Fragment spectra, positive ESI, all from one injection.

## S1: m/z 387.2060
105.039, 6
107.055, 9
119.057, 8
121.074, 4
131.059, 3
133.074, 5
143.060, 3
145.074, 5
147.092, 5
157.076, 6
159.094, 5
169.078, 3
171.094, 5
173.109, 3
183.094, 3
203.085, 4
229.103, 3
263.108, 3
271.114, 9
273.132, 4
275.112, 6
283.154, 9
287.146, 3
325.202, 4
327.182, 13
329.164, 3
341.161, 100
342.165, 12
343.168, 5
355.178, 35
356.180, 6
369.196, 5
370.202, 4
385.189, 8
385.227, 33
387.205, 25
Mass differences fit CH4O to 355.178. RT 4.4 min.

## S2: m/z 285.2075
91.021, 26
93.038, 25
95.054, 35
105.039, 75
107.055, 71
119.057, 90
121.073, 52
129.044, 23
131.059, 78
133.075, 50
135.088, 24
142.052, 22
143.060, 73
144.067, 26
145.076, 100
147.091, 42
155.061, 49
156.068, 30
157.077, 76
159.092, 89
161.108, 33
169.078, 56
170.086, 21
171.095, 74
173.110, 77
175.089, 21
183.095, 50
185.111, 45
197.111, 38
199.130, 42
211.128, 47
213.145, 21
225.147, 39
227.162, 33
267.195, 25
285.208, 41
Small ions: 161.108 C10H13N2+, 155.061 C10H7N2+, 145.076 C9H9N2+, 143.060 C9H7N2+. RT 4.4 min.

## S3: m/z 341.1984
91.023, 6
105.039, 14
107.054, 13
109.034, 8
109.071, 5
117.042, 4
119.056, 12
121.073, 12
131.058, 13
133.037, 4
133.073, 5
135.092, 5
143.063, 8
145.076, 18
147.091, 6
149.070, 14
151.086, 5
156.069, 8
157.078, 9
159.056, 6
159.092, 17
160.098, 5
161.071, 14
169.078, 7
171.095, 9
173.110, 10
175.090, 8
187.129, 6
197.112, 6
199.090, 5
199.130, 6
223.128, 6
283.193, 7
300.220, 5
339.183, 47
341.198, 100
Small ions: 145.076 C9H9N2+, 135.092 C8H11N2+. RT 4.4 min.

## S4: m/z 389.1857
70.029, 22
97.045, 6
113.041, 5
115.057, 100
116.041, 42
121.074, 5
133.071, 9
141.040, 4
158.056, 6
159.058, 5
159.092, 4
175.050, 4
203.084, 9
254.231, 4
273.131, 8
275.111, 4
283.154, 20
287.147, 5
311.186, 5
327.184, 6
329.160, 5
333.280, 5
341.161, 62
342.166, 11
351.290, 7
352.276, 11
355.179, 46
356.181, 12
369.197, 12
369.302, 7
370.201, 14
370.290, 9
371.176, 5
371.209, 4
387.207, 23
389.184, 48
Best ion formula, uncertain: C24H25N2O3+. A better scan would help confirm this. Much of the strong signal is not assigned to this ion. RT 4.4 min.

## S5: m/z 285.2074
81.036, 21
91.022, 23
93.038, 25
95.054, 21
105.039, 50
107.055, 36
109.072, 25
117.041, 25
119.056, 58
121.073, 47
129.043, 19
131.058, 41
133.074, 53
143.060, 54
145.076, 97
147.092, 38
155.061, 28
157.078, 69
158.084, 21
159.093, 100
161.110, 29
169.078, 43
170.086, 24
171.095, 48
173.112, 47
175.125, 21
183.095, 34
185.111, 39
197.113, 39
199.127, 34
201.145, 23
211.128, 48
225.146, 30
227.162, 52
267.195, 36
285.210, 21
Mass differences fit H2O to 267.195. Small ions: 145.076 C9H9N2+, 143.060 C9H7N2+. RT 4.5 min.

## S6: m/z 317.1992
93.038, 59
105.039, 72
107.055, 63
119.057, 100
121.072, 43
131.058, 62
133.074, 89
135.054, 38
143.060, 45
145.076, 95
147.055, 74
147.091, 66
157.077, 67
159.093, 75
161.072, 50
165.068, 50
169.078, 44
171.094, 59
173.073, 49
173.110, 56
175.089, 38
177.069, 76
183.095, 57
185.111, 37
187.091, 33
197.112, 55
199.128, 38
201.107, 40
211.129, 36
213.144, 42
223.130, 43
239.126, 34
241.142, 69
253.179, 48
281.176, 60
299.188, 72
Mass differences fit H2O to 299.188. Small ions: 145.076 C9H9N2+. RT 4.5 min.

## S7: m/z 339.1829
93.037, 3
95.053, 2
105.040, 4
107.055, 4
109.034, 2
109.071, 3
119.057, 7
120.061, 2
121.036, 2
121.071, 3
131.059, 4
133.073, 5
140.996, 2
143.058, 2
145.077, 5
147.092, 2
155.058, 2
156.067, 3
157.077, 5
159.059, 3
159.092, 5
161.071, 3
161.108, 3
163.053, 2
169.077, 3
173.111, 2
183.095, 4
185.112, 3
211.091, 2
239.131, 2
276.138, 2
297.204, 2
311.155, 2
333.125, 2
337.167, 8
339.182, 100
Best ion formula, uncertain: C19H23N4O2+. A better scan would help confirm this. RT 4.5 min.

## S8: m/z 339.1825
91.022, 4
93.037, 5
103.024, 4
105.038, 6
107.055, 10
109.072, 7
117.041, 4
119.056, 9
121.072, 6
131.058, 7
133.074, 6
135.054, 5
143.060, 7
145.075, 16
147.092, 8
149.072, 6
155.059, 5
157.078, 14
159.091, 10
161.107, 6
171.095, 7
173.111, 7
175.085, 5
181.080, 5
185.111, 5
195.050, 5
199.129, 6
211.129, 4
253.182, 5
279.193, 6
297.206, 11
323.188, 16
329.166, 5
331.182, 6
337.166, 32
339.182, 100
Best ion formula, uncertain: C19H23N4O2+. A better scan would help confirm this. RT 4.5 min.

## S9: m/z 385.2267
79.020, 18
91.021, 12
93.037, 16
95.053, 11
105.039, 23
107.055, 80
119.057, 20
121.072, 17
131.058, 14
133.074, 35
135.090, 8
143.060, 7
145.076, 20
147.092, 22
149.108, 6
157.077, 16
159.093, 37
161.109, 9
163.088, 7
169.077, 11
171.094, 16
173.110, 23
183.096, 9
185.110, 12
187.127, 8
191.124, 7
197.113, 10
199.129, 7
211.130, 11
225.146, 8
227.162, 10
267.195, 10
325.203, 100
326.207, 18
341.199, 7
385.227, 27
Small ions: 149.108 C9H13N2+, 145.076 C9H9N2+, 143.060 C9H7N2+. RT 4.6 min.

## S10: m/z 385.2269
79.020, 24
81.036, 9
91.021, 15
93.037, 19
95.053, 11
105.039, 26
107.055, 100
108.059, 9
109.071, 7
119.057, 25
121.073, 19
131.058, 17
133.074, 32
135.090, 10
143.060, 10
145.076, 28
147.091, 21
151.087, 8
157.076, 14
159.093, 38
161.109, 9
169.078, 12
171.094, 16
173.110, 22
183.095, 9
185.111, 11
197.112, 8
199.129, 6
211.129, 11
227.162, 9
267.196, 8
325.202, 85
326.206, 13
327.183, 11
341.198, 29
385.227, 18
Small ions: 145.076 C9H9N2+, 143.060 C9H7N2+. RT 4.6 min.

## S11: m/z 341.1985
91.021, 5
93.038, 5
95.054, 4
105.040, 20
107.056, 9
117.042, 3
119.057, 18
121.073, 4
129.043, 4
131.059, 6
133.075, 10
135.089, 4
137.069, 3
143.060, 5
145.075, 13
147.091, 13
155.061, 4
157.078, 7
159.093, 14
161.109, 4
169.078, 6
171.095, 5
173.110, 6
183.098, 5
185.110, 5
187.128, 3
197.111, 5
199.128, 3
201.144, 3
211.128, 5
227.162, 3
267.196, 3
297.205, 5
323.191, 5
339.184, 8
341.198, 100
Small ions: 143.060 C9H7N2+. RT 4.6 min.

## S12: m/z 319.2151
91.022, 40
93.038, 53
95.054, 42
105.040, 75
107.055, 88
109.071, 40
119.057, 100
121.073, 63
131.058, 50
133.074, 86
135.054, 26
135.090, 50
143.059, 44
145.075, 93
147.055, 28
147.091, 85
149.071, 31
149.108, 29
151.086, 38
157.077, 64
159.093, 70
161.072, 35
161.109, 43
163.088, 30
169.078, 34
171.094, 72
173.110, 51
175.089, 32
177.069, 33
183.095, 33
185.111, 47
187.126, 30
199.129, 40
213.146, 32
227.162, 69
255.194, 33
Small ions: 149.108 C9H13N2+. RT 4.6 min.

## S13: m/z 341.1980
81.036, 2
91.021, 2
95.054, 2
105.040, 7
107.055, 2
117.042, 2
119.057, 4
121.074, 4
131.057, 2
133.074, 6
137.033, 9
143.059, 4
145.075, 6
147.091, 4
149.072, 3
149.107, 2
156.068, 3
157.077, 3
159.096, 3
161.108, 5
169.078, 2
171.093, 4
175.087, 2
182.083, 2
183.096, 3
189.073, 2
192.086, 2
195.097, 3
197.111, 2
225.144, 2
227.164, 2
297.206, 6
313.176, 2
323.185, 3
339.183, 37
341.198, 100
Mass differences fit CO2 to 297.206. Tentative formulas, best first: C19H25N4O2+ 0.23. RT 4.6 min.

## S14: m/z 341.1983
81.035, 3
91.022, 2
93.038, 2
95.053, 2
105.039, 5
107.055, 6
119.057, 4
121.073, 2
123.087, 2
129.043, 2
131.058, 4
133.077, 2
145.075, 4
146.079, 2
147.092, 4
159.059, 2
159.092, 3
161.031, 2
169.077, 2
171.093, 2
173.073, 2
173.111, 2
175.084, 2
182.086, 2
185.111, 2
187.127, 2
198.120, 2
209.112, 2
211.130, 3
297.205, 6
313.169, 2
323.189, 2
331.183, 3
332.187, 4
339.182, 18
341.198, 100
Not annotated. RT 4.6 min.

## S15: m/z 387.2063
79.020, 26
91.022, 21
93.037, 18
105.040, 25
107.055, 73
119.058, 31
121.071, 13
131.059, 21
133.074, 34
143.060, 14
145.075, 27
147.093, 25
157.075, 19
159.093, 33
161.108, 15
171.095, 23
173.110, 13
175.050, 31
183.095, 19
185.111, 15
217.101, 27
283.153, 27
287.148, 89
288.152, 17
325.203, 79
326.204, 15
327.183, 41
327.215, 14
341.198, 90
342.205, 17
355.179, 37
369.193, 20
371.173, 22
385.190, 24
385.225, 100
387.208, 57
Mass differences fit CH4O to 355.179. Small ions: 143.060 C9H7N2+. RT 4.6 min.

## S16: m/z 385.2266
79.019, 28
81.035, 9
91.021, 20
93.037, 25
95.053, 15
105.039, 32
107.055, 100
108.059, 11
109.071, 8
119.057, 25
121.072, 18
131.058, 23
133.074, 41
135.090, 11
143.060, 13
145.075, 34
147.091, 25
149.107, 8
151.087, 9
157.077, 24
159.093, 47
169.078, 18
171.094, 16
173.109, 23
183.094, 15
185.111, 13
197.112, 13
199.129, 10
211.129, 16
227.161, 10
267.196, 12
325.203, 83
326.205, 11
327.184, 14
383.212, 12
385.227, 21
Small ions: 151.087 C8H11N2O+, 149.107 C9H13N2+, 143.060 C9H7N2+. RT 4.7 min.

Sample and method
Source: Sarcophyton glaucum
Instrument: maXis
Study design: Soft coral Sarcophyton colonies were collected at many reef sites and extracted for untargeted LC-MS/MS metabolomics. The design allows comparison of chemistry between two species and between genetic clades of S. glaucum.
Method: C18 reverse phase, ESI positive, maXis
Material: soft coral tissue, dried
Genotype: clade D
Extract: dichloromethane-methanol (1:1)
Latitude and longitude as deposited: 7.54 N, 134.47 E
Title: Sarcophyton coral samples from Palau
Keywords: coral
Repository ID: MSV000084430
